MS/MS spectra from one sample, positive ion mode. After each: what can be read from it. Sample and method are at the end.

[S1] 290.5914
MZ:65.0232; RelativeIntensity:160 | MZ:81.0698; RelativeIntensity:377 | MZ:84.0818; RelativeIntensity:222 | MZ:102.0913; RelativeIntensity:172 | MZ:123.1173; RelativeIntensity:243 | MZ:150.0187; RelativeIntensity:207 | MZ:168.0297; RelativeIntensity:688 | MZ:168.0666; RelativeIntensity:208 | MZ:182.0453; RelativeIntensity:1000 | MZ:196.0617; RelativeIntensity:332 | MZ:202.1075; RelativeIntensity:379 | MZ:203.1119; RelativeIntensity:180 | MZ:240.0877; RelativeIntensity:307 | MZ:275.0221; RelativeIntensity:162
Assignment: Formula: undetermined. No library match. The spectrum may be mixed. RT 263 s. Collision energy 30.

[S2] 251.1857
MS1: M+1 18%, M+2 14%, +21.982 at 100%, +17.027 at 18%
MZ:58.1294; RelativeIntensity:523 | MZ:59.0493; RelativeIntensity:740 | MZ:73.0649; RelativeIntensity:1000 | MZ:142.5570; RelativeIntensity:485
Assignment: Ion formula C12H27O5+; adduct and structure open. This scan alone may not settle the call. (p = 0.94). RT 264 s. Collision energy 30.
Chance of each structure for C12H26O5 [M+H]+: Tetrapropylene glycol, CC(O)COC(C)COC(C)COC(C)CO: 0.20; CC(O)COC(C)COCC(C)OCC(C)O: 0.04; none of these: 0.76

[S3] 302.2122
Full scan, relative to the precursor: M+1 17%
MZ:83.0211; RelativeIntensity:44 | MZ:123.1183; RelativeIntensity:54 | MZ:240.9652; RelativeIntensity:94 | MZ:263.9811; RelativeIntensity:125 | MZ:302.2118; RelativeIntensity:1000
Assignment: Best ion formula, uncertain: C19H28NO2+. RT 264 s. Collision energy 30.

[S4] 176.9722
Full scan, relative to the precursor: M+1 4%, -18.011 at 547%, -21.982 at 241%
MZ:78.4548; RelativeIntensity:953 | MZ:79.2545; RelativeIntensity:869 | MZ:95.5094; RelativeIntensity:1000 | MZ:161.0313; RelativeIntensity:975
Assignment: Reads as inorganic or metal-containing ion. This scan alone may not settle the call. (p = 0.78). RT 265 s. Collision energy 30.

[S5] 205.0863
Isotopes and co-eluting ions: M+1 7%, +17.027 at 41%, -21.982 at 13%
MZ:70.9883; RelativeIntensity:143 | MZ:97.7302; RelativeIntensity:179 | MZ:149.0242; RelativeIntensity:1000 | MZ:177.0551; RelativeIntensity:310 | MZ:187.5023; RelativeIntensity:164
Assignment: Neutral losses: C2H4 to 177.0551, C4H8 to 149.0242. Main product ions: 177.0551 C10H9O3+, 149.0242 C8H5O3+. Ion formula C12H13O3+; adduct and structure open. (p = 0.95). RT 266 s. Collision energy 30.
Chance of each structure for C12H14O4 [M+H-H2O]+: Diethyl phthalate, CCOC(=O)c1ccccc1C(=O)OCC: 0.30; none of these: 0.70

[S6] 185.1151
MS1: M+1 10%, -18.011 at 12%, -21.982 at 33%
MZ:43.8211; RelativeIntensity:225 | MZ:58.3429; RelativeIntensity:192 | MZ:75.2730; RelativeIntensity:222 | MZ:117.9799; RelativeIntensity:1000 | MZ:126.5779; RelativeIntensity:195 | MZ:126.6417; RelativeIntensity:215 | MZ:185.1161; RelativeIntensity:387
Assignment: Best ion formula, uncertain: C8H18NaO3+. This ion alone may not settle the call. Much of the strong signal is not assigned to this ion. RT 267 s. Collision energy 30.

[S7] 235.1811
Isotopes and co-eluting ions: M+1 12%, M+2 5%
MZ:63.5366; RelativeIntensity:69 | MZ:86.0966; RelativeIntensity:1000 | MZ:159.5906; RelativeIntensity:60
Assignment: Likely formula C14H22N2O ([M+H]+, ion C14H23N2O+). This scan alone may not settle the call. (p = 0.79). RT 267 s. Collision energy 30.

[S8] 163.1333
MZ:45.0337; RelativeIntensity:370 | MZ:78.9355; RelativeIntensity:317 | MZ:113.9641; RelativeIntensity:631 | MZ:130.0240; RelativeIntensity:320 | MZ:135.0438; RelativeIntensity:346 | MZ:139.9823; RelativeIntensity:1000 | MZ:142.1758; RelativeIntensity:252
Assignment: Best ion formula, uncertain: C8H19O3+. This scan alone may not settle the call. Much of the strong signal is not assigned to this ion. The spectrum may be mixed. RT 267 s. Collision energy 30.

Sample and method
Organism or sample type: Chryseobacterium timonianum
Instrument: Thermo Orbitrap Exploris 120
Treatment: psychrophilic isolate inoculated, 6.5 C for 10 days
Method: positive ion mode
Group: psychrophile
Strain: isolate G5
Material: sterilized milk culture
Sample: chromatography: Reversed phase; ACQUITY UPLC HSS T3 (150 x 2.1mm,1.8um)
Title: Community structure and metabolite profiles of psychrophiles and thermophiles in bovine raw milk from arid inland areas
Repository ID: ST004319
